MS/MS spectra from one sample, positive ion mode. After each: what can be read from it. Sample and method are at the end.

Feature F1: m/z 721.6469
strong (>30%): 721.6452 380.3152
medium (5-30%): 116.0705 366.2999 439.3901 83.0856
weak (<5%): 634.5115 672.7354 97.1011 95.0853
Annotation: Formula candidates: C44H85N2O5+ 0.31. Small ions: 116.0705 C5H10NO2+, 97.1011 C7H13+, 95.0853 C7H11+, 83.0856 C6H11+. Elutes at 572 s.

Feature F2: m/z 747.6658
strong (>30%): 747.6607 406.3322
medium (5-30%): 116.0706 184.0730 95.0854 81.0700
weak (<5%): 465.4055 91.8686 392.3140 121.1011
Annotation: Small ions: 121.1011 C9H13+, 116.0706 C5H10NO2+, 95.0854 C7H11+, 81.0700 C6H9+. Elutes at 577 s.

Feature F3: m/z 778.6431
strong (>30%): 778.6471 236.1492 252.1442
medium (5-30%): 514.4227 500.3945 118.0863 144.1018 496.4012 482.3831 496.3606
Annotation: Small ions: 144.1018 C7H14NO2+, 118.0863 C5H12NO2+. Elutes at 574 s.

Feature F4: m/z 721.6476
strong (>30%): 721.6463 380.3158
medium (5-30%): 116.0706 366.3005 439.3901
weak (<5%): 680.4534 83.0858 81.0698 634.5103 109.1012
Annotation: Formula candidates: C44H85N2O5+ 0.08. Small ions: 116.0706 C5H10NO2+, 109.1012 C8H13+, 83.0858 C6H11+, 81.0698 C6H9+. Elutes at 577 s.

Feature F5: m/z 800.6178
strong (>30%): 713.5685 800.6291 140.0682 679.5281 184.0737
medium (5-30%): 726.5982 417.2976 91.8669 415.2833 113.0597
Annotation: Ion formula probably C45H87NO8P+. This scan alone may not settle the call. Elutes at 573 s.

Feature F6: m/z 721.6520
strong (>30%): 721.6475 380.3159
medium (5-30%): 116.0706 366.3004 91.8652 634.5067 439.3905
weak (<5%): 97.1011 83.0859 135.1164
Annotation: Small ions: 135.1164 C10H15+, 116.0706 C5H10NO2+, 97.1011 C7H13+, 83.0859 C6H11+. Elutes at 584 s.

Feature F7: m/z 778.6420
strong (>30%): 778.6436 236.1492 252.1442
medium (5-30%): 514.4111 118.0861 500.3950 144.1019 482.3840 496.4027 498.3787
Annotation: Small ions: 144.1019 C7H14NO2+, 118.0861 C5H12NO2+. Elutes at 583 s.

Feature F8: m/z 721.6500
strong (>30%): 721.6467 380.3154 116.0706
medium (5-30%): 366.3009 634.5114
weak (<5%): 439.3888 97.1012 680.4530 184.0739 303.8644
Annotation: Small ions: 116.0706 C5H10NO2+, 97.1012 C7H13+. Elutes at 575 s.

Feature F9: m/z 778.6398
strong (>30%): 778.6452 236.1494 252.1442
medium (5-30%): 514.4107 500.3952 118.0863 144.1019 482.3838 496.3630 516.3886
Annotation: Small ions: 144.1019 C7H14NO2+, 118.0863 C5H12NO2+. Elutes at 583 s.

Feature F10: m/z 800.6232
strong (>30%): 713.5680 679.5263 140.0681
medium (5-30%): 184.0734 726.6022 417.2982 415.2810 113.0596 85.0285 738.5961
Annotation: Small ions: 113.0596 C6H9O2+, 85.0285 C4H5O2+. Elutes at 585 s.

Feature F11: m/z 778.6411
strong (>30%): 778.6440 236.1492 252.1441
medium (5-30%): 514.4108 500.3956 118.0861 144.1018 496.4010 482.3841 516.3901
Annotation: Small ions: 144.1018 C7H14NO2+, 118.0861 C5H12NO2+. Elutes at 577 s.

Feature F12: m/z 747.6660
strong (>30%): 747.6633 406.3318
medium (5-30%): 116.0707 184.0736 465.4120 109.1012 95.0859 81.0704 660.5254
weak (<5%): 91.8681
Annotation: Small ions: 116.0707 C5H10NO2+, 109.1012 C8H13+, 95.0859 C7H11+, 81.0704 C6H9+. Elutes at 582 s.

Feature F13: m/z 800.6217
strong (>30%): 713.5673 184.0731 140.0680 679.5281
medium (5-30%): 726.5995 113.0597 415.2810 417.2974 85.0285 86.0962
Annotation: Small ions: 113.0597 C6H9O2+, 86.0962 C5H12N+, 85.0285 C4H5O2+. Elutes at 572 s.

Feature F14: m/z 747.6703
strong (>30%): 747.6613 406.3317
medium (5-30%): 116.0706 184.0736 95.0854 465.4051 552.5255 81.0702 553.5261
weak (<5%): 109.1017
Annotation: Small ions: 116.0706 C5H10NO2+, 109.1017 C8H13+, 95.0854 C7H11+, 81.0702 C6H9+. Elutes at 572 s.

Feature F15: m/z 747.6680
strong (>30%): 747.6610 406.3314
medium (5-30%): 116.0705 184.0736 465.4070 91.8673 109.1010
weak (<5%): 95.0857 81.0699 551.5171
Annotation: Small ions: 116.0705 C5H10NO2+, 109.1010 C8H13+, 95.0857 C7H11+, 81.0699 C6H9+. Elutes at 573 s.

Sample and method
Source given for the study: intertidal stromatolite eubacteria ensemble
Mass spectrometer: Q Exactive
Preparation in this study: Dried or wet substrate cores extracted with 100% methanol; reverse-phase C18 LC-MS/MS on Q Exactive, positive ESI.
This injection: method: C18 reverse phase, positive ESI, Q Exactive; extract: methanol (100%); material: stromatolite substrate core; time: day 2; core depth: top; setting: Middle of pool
Data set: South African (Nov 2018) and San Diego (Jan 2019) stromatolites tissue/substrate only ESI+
